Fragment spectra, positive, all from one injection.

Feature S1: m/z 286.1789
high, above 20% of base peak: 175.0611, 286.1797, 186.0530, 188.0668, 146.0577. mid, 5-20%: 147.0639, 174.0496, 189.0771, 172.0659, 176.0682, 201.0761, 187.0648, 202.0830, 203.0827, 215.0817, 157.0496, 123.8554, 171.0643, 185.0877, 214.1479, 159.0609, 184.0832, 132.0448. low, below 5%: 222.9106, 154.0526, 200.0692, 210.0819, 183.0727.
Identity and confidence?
Tentative composition C18H24NO2+. A better scan would help confirm this. Estimated probability 0.79. Elutes at 403 s.
Assigned peaks: m/z 286.1797 precursor; m/z 200.0692 C12H10NO2+ (C6H14 lost); m/z 186.0530 C11H8NO2+ (C7H16 lost); m/z 132.0448 C8H6NO+ (C10H18O lost)
Candidates for C18H23NO2 [M+H]+, with the chance of each: 1-hydroxy-2-[(E)-non-2-enyl]quinolin-4-one, CCCCCCC=CCc1cc(=O)c2ccccc2n1O 22%; 1-hydroxy-2-(non-1-en-1-yl)quinolin-4-one, CCCCCCCC=Cc1cc(=O)c2ccccc2n1O 22%; none of these 56%

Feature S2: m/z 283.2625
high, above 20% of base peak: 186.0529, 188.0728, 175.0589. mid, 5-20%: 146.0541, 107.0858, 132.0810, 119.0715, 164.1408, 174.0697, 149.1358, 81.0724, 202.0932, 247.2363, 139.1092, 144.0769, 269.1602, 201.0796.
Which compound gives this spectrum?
Tentative composition C18H35O2+. A better scan would help confirm this. Some main peaks are unassigned, so the spectrum may be mixed. Elutes at 386 s.

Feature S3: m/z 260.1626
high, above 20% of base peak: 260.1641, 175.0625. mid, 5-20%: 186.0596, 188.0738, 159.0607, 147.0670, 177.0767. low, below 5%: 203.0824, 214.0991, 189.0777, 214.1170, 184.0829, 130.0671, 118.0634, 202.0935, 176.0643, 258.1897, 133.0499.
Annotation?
Tentatively 2-heptyl-3-hydroxy-4(1H)-Quinolone, CCCCCCCc1nc2ccccc2c(O)c1O (C16H21NO2, [M+H]+). Estimated probability 0.53. Elutes at 390 s.
Assigned peaks: m/z 260.1641 precursor; m/z 118.0634 C8H8N+ (C8H14O2 lost)
Candidates for C16H21NO2 [M+H]+, with the chance of each: 2-heptyl-3-hydroxy-4(1H)-Quinolone, CCCCCCCc1nc2ccccc2c(O)c1O 53%; none of these 47%

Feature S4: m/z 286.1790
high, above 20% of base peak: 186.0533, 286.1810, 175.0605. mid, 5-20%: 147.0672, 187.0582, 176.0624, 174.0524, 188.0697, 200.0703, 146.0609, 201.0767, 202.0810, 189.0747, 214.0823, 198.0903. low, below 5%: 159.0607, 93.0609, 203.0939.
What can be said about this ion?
Probably not a sample metabolite as such: calcium adduct ion, CaC15H29NNa+. Estimated probability 0.79. Elutes at 390 s.

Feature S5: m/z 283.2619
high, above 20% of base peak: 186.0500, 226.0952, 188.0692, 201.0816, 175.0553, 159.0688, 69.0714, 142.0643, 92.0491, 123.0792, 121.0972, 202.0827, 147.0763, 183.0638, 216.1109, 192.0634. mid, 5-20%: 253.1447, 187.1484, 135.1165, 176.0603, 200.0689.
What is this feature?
Tentative composition C18H35O2+. A better scan would help confirm this. Some main peaks are unassigned, so the spectrum may be mixed. Elutes at 390 s.

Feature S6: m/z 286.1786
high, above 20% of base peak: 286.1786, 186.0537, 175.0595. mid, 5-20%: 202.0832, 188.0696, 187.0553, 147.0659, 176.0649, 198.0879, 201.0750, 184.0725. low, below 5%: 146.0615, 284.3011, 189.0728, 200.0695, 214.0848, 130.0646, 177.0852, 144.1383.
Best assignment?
Probably not a sample metabolite as such: calcium adduct ion, CaC15H29NNa+. Estimated probability 0.79. Elutes at 392 s.

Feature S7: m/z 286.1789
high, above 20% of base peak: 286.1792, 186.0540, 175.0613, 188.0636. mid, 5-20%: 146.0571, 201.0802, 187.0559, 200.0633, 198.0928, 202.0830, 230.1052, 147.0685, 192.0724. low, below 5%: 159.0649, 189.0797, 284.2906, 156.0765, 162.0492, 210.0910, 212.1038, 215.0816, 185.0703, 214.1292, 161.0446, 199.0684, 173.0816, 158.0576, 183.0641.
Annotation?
Tentative composition C18H24NO2+. Estimated probability 0.59. Elutes at 405 s.
Assigned peaks: m/z 286.1792 precursor; m/z 198.0928 C13H12NO+ (C5H12O lost); m/z 186.0540 C11H8NO2+ (C7H16 lost)

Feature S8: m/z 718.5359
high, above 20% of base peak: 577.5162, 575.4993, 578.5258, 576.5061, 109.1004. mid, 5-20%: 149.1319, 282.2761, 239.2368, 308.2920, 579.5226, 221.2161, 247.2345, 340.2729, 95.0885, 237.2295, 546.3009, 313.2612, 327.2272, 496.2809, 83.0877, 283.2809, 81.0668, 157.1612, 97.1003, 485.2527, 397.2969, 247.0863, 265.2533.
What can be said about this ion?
C39H77NO8P+; most likely C39H76NO8P as [M+H]+. No structure assigned. Estimated probability 0.98. Elutes at 391 s.
Assigned peaks: m/z 578.5258 C33H73NO4P+ (C6H4O4 lost); m/z 577.5162 C37H69O4+ (C2H8NO4P lost); m/z 576.5061 C33H71NO4P+ (C6H6O4 lost); m/z 397.2969 C23H41O5+; m/z 308.2920 C20H38NO+; m/z 282.2761 C18H36NO+; m/z 265.2533 C18H33O+; m/z 239.2368 C16H31O+; m/z 149.1319 C11H17+; m/z 109.1004 C8H13+; m/z 97.1003 C7H13+

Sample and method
Source: Pseudomonas aeruginosa
MS platform: microTOF LC
Study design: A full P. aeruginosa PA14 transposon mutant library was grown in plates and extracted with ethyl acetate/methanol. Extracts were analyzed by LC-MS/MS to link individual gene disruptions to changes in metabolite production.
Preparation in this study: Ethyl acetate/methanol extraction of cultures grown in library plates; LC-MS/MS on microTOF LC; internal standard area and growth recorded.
Extract: ethyl acetate/methanol
Strain: PA14
Genotype: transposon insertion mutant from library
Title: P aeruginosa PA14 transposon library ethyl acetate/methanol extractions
